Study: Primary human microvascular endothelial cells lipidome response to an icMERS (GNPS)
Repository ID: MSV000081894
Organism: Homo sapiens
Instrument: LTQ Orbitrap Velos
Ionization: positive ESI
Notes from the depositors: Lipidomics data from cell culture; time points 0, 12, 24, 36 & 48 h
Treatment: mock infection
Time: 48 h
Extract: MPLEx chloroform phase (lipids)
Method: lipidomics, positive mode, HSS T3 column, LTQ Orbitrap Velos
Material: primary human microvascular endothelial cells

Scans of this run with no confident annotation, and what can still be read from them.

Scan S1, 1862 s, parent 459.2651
- 403.2034 / 100 = C23H32O4P+ (C4H8 lost)
- 347.1406 / 40 = C19H24O4P+ (C8H16 lost)
- 459.2653 / 16 = C27H40O4P+ (precursor)
- 291.0777 / 6 = C15H16O4P+ (C12H24 lost)
Assignment: Tentative composition C27H40O4P+.

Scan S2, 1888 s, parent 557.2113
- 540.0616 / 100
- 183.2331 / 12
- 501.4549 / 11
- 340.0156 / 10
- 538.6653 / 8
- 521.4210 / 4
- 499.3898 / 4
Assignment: Tentative composition C28H38BrN4O3+. Much of the strong signal is not assigned to this ion.

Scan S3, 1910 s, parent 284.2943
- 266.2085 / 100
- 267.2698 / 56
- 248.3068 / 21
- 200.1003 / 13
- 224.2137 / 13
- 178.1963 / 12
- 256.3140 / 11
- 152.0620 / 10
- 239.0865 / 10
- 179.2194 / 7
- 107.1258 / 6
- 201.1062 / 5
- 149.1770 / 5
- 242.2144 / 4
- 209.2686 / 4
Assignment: Tentative composition C18H38NO+.

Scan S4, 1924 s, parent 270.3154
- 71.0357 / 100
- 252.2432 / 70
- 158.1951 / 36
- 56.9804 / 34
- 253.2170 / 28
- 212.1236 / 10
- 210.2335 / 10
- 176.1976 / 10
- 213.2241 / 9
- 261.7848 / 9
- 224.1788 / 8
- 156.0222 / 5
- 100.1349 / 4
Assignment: Tentative composition C18H40N+. Much of the strong signal is not assigned to this ion.

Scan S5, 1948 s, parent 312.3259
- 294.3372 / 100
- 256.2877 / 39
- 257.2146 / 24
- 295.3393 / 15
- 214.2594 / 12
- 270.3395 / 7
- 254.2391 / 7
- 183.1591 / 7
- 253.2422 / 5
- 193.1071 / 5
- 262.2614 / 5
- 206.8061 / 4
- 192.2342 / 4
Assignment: Tentative composition C20H42NO+. A better scan would help confirm this. Much of the strong signal is not assigned to this ion.

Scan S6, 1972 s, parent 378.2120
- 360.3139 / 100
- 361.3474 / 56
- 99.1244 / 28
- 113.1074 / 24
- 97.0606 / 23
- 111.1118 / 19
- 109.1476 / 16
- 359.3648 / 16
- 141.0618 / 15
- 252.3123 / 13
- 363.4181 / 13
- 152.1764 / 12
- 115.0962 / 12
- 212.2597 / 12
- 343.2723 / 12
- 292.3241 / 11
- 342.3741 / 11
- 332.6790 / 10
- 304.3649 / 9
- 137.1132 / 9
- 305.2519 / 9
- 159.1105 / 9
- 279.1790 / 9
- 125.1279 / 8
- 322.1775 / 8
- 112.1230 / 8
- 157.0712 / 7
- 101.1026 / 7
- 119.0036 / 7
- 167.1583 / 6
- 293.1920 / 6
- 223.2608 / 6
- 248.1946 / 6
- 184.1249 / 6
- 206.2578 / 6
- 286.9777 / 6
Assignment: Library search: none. Formula: undetermined. Fragments with one fitting formula: 113.1074 C6H13N2+.

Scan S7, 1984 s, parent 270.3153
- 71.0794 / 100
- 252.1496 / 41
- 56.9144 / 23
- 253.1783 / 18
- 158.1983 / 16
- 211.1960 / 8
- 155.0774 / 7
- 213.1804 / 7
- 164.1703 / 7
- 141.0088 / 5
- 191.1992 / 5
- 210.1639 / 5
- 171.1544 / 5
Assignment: Tentative composition C18H40N+. Much of the strong signal is not assigned to this ion.

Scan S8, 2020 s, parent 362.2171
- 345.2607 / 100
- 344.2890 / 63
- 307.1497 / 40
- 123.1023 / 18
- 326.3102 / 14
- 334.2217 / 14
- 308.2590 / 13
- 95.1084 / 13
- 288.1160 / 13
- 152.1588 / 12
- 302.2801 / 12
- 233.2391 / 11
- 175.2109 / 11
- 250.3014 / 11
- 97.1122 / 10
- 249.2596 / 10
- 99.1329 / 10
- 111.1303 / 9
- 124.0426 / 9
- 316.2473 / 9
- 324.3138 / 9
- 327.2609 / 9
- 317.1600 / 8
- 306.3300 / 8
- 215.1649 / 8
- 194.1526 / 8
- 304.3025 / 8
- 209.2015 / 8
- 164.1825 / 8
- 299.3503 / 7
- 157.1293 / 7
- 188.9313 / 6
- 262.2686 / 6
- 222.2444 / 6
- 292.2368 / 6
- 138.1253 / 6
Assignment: Tentative composition C17H32NO7+. A better scan would help confirm this. Much of the strong signal is not assigned to this ion.

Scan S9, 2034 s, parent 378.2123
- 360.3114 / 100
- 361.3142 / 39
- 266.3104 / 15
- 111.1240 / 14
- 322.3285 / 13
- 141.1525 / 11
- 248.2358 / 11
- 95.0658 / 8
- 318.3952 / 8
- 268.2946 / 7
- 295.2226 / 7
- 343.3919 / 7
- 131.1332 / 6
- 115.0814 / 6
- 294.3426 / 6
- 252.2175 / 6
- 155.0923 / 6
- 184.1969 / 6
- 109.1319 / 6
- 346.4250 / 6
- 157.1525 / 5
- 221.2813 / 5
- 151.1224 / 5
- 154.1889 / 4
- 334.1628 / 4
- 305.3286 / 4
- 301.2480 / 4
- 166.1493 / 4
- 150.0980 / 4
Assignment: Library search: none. Formula: undetermined. Fragments with one fitting formula: 155.0923 C6H11N4O+, 151.1224 C9H15N2+.

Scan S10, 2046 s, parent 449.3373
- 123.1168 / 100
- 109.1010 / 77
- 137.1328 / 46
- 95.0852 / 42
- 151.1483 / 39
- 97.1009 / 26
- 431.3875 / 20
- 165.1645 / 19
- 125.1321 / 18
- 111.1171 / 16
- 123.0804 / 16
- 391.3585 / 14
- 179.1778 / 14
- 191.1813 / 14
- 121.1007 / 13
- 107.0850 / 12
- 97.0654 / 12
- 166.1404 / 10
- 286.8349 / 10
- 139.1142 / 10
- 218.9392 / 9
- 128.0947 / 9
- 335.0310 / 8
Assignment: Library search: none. Formula candidates: C26H45N2O4+ (74% of fragment height). If right, neutral C26H44N2O4, [M+H]+. Assuming C26H45N2O4+: assigned ions: 165.1645 C12H21+, 151.1483 C11H19+, 137.1328 C10H17+, 125.1321 C9H17+, 123.1168 C9H15+, 123.0804 C8H11O+, 121.1007 C9H13+, 111.1171 C8H15+, 109.1010 C8H13+, 107.0850 C8H11+, 97.1009 C7H13+, 97.0654 C6H9O+, 95.0852 C7H11+.

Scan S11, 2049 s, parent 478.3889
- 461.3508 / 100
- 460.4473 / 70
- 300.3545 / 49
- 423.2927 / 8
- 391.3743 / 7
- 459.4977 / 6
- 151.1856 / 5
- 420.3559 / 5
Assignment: Tentative composition C29H52NO4+.

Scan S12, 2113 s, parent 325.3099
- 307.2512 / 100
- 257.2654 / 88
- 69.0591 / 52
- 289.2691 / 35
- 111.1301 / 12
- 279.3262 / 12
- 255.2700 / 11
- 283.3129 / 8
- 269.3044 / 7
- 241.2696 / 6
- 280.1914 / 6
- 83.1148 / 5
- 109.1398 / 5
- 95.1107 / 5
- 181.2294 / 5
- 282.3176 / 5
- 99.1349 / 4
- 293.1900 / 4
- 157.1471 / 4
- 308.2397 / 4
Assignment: Tentative composition C21H41O2+. A better scan would help confirm this. Much of the strong signal is not assigned to this ion.

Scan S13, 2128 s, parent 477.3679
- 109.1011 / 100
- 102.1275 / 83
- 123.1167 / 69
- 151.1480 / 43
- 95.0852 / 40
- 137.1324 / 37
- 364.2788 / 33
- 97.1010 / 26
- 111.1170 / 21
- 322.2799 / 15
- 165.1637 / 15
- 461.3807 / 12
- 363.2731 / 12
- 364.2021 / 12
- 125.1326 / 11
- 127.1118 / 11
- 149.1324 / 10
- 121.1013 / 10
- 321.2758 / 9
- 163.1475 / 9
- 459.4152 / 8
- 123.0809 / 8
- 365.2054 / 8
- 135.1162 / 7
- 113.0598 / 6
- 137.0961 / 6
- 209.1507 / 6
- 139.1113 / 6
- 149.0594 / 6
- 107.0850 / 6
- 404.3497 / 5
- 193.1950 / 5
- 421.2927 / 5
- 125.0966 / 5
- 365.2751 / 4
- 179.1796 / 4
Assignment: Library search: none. Formula candidates: C28H49N2O4+ (80% of fragment height). If right, neutral C28H48N2O4, [M+H]+. Assuming C28H49N2O4+: fragments: 321.2758 C16H37N2O4+, 209.1507 C8H21N2O4+, 193.1950 C14H25+, 179.1796 C13H23+, 165.1637 C12H21+, 163.1475 C12H19+, 151.1480 C11H19+, 149.1324 C11H17+, 149.0594 C9H9O2+, 139.1113 C9H15O+, 137.1324 C10H17+, 137.0961 C9H13O+, 135.1162 C10H15+, 127.1118 C8H15O+, 125.1326 C9H17+, 125.0966 C8H13O+, 123.1167 C9H15+, 123.0809 C8H11O+, 121.1013 C9H13+, 113.0598 C6H9O2+, 111.1170 C8H15+, 109.1011 C8H13+, 107.0850 C8H11+, 102.1275 C6H16N+, 97.1010 C7H13+, 95.0852 C7H11+.

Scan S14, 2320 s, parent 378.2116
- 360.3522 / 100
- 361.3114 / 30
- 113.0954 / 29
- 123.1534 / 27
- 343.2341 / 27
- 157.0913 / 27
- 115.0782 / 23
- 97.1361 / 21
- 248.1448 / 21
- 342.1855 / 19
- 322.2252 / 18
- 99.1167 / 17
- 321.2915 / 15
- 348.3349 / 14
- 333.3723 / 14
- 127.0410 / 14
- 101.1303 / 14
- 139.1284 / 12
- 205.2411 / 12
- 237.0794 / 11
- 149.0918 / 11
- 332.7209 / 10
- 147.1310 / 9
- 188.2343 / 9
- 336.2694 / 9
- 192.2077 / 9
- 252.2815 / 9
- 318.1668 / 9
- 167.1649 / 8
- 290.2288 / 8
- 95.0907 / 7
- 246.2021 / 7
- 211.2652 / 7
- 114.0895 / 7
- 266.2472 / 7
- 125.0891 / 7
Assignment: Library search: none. Formula: undetermined. Fragments with one fitting formula: 149.0918 C5H13N2O3+, 99.1167 C7H15+.

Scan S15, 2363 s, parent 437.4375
- 109.1012 / 100 = C8H13+
- 111.1168 / 73 = C8H15+
- 123.1169 / 73 = C9H15+
- 151.1483 / 70 = C11H19+
- 97.1010 / 68 = C7H13+
- 137.1327 / 48 = C10H17+
- 95.0854 / 41 = C7H11+
- 125.1325 / 32 = C9H17+
- 165.1640 / 23 = C12H21+
- 149.1326 / 20 = C11H17+
- 191.1797 / 19 = C14H23+
- 381.2919 / 18
- 127.1118 / 17 = C8H15O+
- 193.1953 / 13 = C14H25+
- 179.1795 / 12 = C13H23+
- 138.1279 / 10
- 233.2266 / 8 = C17H29+
- 153.1388 / 8
- 139.1484 / 7 = C10H19+
- 177.1640 / 7 = C13H21+
- 163.1483 / 7 = C12H19+
- 135.1170 / 6 = C10H15+
- 98.0961 / 6
- 207.2112 / 6 = C15H27+
- 235.2427 / 5 = C17H31+
- 121.1012 / 5 = C9H13+
- 205.1949 / 5 = C15H25+
Assignment: Likely formula C29H56O2 ([M+H]+, ion C29H57O2+).

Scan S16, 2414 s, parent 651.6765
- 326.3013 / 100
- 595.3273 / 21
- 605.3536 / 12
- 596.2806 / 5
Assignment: Tentative composition C42H87N2O2+. A better scan would help confirm this. Much of the strong signal is not assigned to this ion.
